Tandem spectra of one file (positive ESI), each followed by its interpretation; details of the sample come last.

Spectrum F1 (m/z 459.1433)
123.044 23 C7H7O2+
131.049 20 C9H7O+
133.065 11 C9H9O+
145.065 26 C10H9O+
147.044 41 C9H7O2+
147.080 11 C10H11O+
149.060 24 C9H9O2+
159.044 15 C10H7O2+
161.060 95 C10H9O2+
162.068 11 C10H10O2+•
169.065 11 C12H9O+
171.081 14 C12H11O+
173.060 15 C11H9O2+
175.075 13 C11H11O2+
185.060 11 C12H9O2+
185.096 15 C13H13O+
197.060 14 C13H9O2+
199.075 100 C13H11O2+
201.055 14 C12H9O3+
201.091 16 C13H13O2+
211.076 12 C14H11O2+
219.081 11
223.076 11 C15H11O2+
225.055 12 C14H9O3+
225.091 18 C15H13O2+
237.092 16 C16H13O2+
253.086 13 C16H13O3+
265.086 15 C17H13O3+ loss of C10H10O4
Ion C27H23O7+, likely [M+H]+ of C27H22O7; structure open. tR 10.3 min.

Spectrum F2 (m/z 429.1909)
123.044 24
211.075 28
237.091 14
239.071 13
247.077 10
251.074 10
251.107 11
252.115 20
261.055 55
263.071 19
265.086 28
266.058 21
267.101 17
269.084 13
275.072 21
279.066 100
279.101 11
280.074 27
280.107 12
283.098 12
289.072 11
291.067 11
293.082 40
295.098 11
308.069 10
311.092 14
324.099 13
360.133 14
Ion formula probably C24H29O7+. tR 10.1 min.

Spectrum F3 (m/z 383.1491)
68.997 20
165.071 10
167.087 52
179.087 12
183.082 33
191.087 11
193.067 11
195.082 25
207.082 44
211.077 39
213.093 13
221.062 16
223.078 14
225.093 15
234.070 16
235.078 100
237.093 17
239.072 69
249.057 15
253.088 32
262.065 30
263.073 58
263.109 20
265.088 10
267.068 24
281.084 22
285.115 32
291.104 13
The ion is C22H23O6+. This scan alone may not settle the call. tR 9.9 min.

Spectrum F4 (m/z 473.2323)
79.054 6 C6H7+
81.070 7 C6H9+
83.049 8 C5H7O+
91.054 14 C7H7+
93.070 100 C7H9+
107.085 57 C8H11+
123.044 14 C7H7O2+
131.049 8 C9H7O+
133.101 11 C10H13+
135.117 66 C10H15+
149.059 6 C9H9O2+
161.060 14 C10H9O2+
205.102 24 C16H13+
225.091 6 C15H13O2+
233.097 65 C17H13O+
235.076 10
237.092 6 C16H13O2+
251.074 9
251.107 39
279.066 20
291.103 11
293.084 7
297.129 11
315.139 9 C22H19O2+ loss of C8H14O3
325.122 6 C23H17O2+ loss of C7H16O3
333.150 8
343.134 6
389.176 8
Ion formula probably C30H33O5+. tR 9.9 min.
Candidates for C30H32O5 [M+H]+, with the chance of each: O=C(O)c1ccc2cc(-c3ccc(OCC(O)CO)c(C45CC6CC(CC(C6)C4)C5)c3)ccc2c1, p=12% | CC(=O)OCCCOc1ccc(C#Cc2ccccc2C(=O)O)cc1C12CC3CC(CC(C3)C1)C2, p=7% | CC(=O)OCCCOc1ccc(C(=O)O)c(C#Cc2ccccc2)c1C12CC3CC(CC(C3)C1)C2, p=5% | CC(=O)OCCCOc1ccc(C#COC(=O)c2ccccc2)cc1C12CC3CC(CC(C3)C1)C2, p=3% | not listed, p=73%

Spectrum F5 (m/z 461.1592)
103.054 8 C8H7+
117.070 6 C9H9+
123.044 100 C7H7O2+
131.049 29 C9H7O+
137.060 15 C8H9O2+
143.049 18 C10H7O+
145.065 13 C10H9O+
147.044 18 C9H7O2+
148.052 7
149.060 35 C9H9O2+
159.081 6 C11H11O+
161.060 51 C10H9O2+
163.075 25 C10H11O2+
175.076 20 C11H11O2+
177.091 15 C11H13O2+
187.076 9 C12H11O2+
189.055 16 C11H9O3+
201.091 20 C13H13O2+
211.076 9 C14H11O2+
213.091 9 C14H13O2+
215.107 7 C14H15O2+
217.050 41 C12H9O4+
223.076 7 C15H11O2+
225.091 7 C15H13O2+
237.092 8 C16H13O2+
253.086 6 C16H13O3+
269.082 6
363.050 7 C20H11O7+ loss of C7H14
Ion C27H25O7+, likely [M+H]+ of C27H24O7; structure open. tR 9.9 min.

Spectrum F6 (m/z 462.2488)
107.049 8 C7H7O+
123.044 58 C7H7O2+
131.049 15 C9H7O+
137.060 13 C8H9O2+
143.049 15 C10H7O+
147.044 29 C9H7O2+
148.052 8
149.060 43 C9H9O2+
150.064 12
151.076 10 C9H11O2+
157.065 8 C11H9O+
157.101 10 C12H13+
161.060 100 C10H9O2+
162.064 59
163.074 14 C10H11O2+
173.060 7 C11H9O2+
175.076 20 C11H11O2+
177.092 12 C11H13O2+
185.097 13 C13H13O+
186.100 12
187.075 11 C12H11O2+
201.091 84 C13H13O2+
202.095 64
227.106 8 C15H15O2+
238.096 7
239.107 8 C16H15O2+
240.111 9
270.088 8
Ion C25H36NO7+, likely [M+NH4]+ of C25H32O7; structure open. tR 10.1 min.

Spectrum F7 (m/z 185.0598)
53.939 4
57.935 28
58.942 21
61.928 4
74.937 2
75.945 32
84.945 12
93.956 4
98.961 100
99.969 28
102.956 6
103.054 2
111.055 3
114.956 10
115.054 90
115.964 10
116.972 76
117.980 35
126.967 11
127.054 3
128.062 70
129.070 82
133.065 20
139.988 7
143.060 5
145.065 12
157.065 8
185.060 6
Ion formula probably C12H9O2+. Much of the strong signal is not assigned to this ion. tR 10.1 min.

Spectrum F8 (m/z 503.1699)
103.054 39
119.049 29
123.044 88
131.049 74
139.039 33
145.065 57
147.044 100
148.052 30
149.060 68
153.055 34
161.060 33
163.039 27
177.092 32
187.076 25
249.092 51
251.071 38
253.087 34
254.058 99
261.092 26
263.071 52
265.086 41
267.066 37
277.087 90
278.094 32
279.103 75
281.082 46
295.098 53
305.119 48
Ion formula probably C29H27O8+. tR 10.0 min.

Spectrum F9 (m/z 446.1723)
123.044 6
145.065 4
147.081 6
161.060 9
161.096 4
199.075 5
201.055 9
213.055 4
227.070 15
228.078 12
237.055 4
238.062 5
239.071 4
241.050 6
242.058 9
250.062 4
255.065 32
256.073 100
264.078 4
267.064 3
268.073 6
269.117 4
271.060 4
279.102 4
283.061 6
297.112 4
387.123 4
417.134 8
Formula candidates: C23H29NO6P+ 0.16. Low-mass fragments fit 123.044 C7H7O2+. tR 10.1 min.

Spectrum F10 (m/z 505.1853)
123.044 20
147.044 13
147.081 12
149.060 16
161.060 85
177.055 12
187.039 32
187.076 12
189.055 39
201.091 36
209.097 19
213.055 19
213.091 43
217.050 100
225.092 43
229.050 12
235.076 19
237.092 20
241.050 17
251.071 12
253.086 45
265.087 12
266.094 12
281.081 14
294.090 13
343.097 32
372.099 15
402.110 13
Likely calcium adduct ion: CaC15H37N4O10S+. tR 9.9 min.

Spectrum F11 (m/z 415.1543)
117.069 3
119.085 100 C9H11+
123.044 11 C7H7O2+
147.044 7 C9H7O2+
149.060 4
161.060 10 C10H9O2+
173.061 6
175.076 6 C11H11O2+
177.055 7 C10H9O3+
187.075 5 C12H11O2+
191.086 5 C15H11+
197.059 7 C13H9O2+
203.069 5 C12H11O3+
209.096 4 C15H13O+
211.075 6 C14H11O2+
213.090 6 C14H13O2+
219.081 10
221.096 5 C16H13O+ loss of C10H10O4
223.075 8 C15H11O2+ loss of C11H12O3
224.082 5
225.091 4
237.091 13 C16H13O2+ loss of C10H10O3
238.100 8
239.107 6 C16H15O2+ loss of C10H8O3
265.084 5
294.259 3
387.162 5
415.159 4
Ion formula probably C26H23O5+. tR 10.2 min.

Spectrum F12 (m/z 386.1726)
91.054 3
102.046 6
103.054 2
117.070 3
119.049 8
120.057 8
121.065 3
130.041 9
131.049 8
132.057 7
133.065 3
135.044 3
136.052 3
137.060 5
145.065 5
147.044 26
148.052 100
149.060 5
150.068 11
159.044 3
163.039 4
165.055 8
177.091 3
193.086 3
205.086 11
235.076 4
Formula candidates: C18H29NO6P+ 0.19. Low-mass fragments fit 137.060 C8H9O2+. tR 10.2 min.

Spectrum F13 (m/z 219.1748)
55.054 14 C4H7+ loss of C11H16O
67.054 10 C5H7+ loss of C10H16O
69.070 16 C5H9+ loss of C10H14O
71.049 5 C4H7O+ loss of C11H16
79.054 9 C6H7+ loss of C9H16O
81.070 9 C6H9+ loss of C9H14O
91.054 23 C7H7+ loss of C8H16O
93.070 15 C7H9+ loss of C8H14O
95.085 12 C7H11+ loss of C8H12O
105.033 22 C7H5O+ loss of C8H18
105.070 56 C8H9+ loss of C7H14O
107.085 19 C8H11+ loss of C7H12O
109.101 6 C8H13+ loss of C7H10O
115.054 15 C9H7+ loss of C6H16O
117.070 71 C9H9+ loss of C6H14O
119.049 5 C8H7O+ loss of C7H16
119.085 67 C9H11+ loss of C6H12O
121.101 9 C9H13+ loss of C6H10O
131.085 7 C10H11+ loss of C5H12O
133.101 22 C10H13+ loss of C5H10O
135.081 5 C9H11O+ loss of C6H12
145.065 100
145.101 9 C11H13+ loss of C4H10O
147.044 7
159.117 9 C12H15+ loss of C3H8O
161.133 23 C12H17+ loss of C3H6O
163.075 11
173.060 25
The ion is C15H23O+. tR 10.2 min.

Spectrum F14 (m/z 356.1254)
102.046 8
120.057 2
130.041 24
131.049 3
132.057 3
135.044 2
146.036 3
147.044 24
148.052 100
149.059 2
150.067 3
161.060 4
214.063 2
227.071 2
Formula candidates: C16H23NO6P+ 0.47. tR 10.0 min.

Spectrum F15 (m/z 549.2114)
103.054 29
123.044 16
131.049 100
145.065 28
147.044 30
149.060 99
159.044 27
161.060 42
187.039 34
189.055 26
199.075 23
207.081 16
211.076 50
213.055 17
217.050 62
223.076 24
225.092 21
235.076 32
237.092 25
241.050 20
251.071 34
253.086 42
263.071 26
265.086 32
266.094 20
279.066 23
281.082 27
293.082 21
Low-mass fragments fit 123.044 C7H7O2+, 103.054 C8H7+. tR 10.0 min.

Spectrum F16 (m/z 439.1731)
107.049 3
123.044 19 C7H7O2+
131.049 3
137.060 2
147.044 17 C9H7O2+
149.060 12 C9H9O2+
163.075 3
165.055 7 C9H9O3+
169.026 27 C9H6NaO2+
171.042 7 C9H8NaO2+
175.075 2
177.091 6 C11H13O2+
186.065 100 C10H11NaO2+•
215.068 77 C11H12NaO3+
Ion formula probably C23H28NaO7+. This ion alone may not settle the call. tR 10.1 min.

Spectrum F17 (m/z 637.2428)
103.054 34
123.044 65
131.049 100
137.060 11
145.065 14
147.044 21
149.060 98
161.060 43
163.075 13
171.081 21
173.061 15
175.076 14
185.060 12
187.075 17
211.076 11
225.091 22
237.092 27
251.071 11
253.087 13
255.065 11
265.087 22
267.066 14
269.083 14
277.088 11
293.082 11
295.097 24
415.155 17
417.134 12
Low-mass fragments fit 137.060 C8H9O2+, 123.044 C7H7O2+, 103.054 C8H7+. tR 10.1 min.

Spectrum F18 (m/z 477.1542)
103.054 27 C8H7+
107.049 17 C7H7O+
123.044 40 C7H7O2+
131.049 57 C9H7O+
145.065 25 C10H9O+
147.044 32 C9H7O2+
149.060 87 C9H9O2+
161.060 100 C10H9O2+
173.060 16 C11H9O2+
175.076 14 C11H11O2+
177.055 38 C10H9O3+
185.060 13 C12H9O2+
185.097 17 C13H13O+
199.076 35 C13H11O2+
201.055 16 C12H9O3+
201.091 24 C13H13O2+
211.076 14 C14H11O2+
213.091 28 C14H13O2+
214.063 34 C13H10O3+•
215.070 13 C13H11O3+
217.086 30 C13H13O3+
227.108 16
241.087 23
255.102 33
260.069 15
265.087 14
275.072 17
283.098 39
Ion C27H25O8+, likely [M+H]+ of C27H24O8; structure open. tR 10.1 min.

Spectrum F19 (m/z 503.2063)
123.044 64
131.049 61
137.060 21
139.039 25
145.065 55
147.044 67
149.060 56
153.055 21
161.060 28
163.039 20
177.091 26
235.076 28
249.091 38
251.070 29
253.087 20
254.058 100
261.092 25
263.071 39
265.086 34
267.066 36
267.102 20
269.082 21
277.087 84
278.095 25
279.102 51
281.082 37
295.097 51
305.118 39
Low-mass fragments fit 153.055 C8H9O3+, 139.039 C7H7O3+, 137.060 C8H9O2+, 123.044 C7H7O2+. tR 10.0 min.

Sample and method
Organism or sample type: Piper
Mass spectrometer: Orbitrap ID-X
Preparation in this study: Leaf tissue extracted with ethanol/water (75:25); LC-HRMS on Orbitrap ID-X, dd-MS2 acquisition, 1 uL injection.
Material: leaf
Extract: ethanol/water 75:25
Method: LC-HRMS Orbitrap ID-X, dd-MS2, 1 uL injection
Title: Piper Plants LC-HRMS Screening
Tags: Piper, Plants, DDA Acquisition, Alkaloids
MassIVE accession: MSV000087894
